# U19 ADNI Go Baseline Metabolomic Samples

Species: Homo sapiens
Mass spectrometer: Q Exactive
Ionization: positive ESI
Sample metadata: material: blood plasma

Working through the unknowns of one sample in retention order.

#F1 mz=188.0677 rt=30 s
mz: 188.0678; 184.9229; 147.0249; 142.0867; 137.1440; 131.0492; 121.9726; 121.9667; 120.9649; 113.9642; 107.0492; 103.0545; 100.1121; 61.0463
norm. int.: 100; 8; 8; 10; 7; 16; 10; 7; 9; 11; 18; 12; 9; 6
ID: Tentative composition C9H11NNaO2+. A better scan would help confirm this.

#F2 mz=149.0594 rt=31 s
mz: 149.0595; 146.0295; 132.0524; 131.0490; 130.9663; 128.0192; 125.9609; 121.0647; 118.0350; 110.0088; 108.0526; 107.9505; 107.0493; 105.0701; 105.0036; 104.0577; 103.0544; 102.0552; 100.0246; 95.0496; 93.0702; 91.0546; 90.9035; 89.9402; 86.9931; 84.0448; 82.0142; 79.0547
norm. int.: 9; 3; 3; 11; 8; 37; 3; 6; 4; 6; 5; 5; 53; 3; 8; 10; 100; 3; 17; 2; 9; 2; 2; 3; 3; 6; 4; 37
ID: C9H9O2+; most likely C9H8O2 as [M+H]+. No structure assigned. (p = 0.81).
Annotated peaks: 79.0547: C6H7+; 93.0702: C7H9+; 103.0544: C8H7+; 107.0493: C7H7O+; 121.0647: C8H9O+; 131.0490: C9H7O+; 149.0595: C9H9O2+ precursor
Structure candidates, most likely first: O=C(O)CC(O)c1ccccc1 as [M+H-H2O]+ (16%); 3-Isochromanone, O=C1Cc2ccccc2CO1 as [M+H]+ (3%); something else (81%)

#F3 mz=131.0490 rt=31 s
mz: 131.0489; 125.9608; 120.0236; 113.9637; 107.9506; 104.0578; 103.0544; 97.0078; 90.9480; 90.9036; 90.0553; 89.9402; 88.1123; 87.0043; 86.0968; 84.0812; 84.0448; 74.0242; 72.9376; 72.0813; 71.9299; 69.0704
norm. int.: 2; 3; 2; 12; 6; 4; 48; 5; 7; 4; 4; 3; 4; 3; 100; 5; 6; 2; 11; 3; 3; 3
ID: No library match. No formula scored well. Neutral losses: CO to 103.0544. By mass alone: 103.0544 C8H7+, 84.0812 C5H10N+.

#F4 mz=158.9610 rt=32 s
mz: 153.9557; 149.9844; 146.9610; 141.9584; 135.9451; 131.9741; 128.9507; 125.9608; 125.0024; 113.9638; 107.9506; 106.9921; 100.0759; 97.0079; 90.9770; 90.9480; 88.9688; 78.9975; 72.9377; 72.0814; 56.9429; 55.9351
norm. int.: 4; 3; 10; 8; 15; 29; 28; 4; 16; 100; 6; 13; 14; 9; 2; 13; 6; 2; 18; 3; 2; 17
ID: Likely inorganic or metal-containing ion. (p = 0.80)

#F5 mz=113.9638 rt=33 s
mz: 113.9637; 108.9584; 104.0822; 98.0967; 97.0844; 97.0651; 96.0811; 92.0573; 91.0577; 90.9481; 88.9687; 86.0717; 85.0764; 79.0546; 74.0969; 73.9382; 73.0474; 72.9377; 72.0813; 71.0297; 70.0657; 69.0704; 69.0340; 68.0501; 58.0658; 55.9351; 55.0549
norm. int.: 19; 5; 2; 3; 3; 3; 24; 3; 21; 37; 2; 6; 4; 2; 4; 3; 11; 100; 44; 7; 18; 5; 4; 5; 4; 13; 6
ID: Reads as iron adduct ion (FeC2H4NO+). A better scan would help confirm this. (p = 0.95)

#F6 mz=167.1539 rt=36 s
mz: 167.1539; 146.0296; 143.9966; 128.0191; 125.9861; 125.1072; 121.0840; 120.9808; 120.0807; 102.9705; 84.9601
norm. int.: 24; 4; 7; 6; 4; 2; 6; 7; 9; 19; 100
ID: Tentative composition C10H19N2+. This spectrum alone may not be enough to confirm it. Some main peaks are unassigned, so the spectrum may be mixed.

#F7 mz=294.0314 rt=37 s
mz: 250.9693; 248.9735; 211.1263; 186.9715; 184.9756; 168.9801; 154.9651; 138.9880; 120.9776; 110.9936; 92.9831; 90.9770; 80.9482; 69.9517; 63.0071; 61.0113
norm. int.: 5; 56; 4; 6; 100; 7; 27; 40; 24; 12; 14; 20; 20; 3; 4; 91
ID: Likely inorganic or metal-containing ion. (p = 0.65)

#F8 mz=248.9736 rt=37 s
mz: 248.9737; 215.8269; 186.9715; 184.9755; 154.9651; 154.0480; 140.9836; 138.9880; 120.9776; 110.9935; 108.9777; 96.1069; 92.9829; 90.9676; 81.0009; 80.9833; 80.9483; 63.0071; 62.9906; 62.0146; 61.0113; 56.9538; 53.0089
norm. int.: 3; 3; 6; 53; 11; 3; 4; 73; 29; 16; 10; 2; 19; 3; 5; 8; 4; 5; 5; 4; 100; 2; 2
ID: Likely inorganic or metal-containing ion. (p = 0.80)

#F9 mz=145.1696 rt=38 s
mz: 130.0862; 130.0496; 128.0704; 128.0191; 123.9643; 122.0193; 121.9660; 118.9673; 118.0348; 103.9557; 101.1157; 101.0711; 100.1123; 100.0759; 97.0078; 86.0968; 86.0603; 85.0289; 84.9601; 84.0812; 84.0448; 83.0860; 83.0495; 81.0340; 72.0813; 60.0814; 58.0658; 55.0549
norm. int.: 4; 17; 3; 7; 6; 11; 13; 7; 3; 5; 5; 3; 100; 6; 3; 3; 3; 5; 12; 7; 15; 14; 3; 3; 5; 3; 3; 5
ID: C8H21N2+; most likely C8H20N2 as [M+H]+. No structure assigned. Class: Organonitrogen compounds. (p = 0.87).
Annotated peaks: 55.0549: C4H7+; 72.0813: C4H10N+; 100.1123: C6H14N+

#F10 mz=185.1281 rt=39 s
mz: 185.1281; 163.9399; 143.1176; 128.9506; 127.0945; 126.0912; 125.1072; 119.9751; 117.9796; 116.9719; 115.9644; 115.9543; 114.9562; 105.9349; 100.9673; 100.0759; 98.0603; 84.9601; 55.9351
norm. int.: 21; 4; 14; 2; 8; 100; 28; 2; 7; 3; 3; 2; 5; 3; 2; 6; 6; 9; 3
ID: Tentatively N-[3-(2-oxopyrrolidin-1-yl)propyl]acetamide, CC(=O)NCCCN1CCCC1=O (C9H16N2O2, [M+H]+). (p = 0.51).
Annotated peaks: 98.0603: C5H8NO+; 100.0759: C5H10NO+; 125.1072: C7H13N2+; 126.0912: C7H12NO+; 143.1176: C7H15N2O+; 185.1281: C9H17N2O2+ precursor
Structure candidates for C9H16N2O2 [M+H]+, most likely first: N-[3-(2-oxopyrrolidin-1-yl)propyl]acetamide, CC(=O)NCCCN1CCCC1=O (51%); something else (49%)

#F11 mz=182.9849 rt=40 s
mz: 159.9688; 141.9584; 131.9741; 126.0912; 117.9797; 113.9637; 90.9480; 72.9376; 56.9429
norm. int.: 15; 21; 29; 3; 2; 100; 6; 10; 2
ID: Likely inorganic or metal-containing ion. (p = 0.80)

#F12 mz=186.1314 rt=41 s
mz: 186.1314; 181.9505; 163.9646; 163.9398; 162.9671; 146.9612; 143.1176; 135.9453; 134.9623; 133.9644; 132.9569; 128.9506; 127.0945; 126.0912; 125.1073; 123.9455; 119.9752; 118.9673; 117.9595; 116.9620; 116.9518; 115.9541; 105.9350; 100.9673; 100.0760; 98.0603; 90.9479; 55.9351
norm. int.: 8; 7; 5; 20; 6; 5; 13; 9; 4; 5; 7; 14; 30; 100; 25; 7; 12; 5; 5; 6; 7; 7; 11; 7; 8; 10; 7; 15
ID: C9H17N2O2+; most likely C9H16N2O2 as [M+H]+. No structure assigned. The selected precursor is its M+1 isotope peak. (p = 0.83)

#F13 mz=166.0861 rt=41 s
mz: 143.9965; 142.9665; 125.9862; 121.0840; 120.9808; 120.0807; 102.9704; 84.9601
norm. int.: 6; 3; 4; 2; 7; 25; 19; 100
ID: Composition C9H12NO2+; not identified further. Some main peaks are unassigned, so the spectrum may be mixed.

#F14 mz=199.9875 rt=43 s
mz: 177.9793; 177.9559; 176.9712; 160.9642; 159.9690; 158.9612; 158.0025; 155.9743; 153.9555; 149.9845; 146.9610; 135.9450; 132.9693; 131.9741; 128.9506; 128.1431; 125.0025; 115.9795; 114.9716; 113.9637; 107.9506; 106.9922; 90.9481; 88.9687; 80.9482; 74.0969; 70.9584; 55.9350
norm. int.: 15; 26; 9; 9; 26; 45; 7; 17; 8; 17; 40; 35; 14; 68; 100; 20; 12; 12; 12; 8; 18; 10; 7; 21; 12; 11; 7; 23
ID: Likely inorganic or metal-containing ion. (p = 0.80)

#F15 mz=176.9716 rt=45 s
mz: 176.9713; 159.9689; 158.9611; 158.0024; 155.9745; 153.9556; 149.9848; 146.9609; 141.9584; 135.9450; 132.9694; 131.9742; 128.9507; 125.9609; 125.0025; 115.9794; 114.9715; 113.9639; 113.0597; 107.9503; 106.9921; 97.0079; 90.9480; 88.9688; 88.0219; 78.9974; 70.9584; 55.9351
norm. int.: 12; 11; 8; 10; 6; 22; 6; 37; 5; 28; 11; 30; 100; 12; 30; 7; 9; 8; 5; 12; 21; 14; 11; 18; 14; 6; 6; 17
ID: Likely inorganic or metal-containing ion. (p = 0.80)
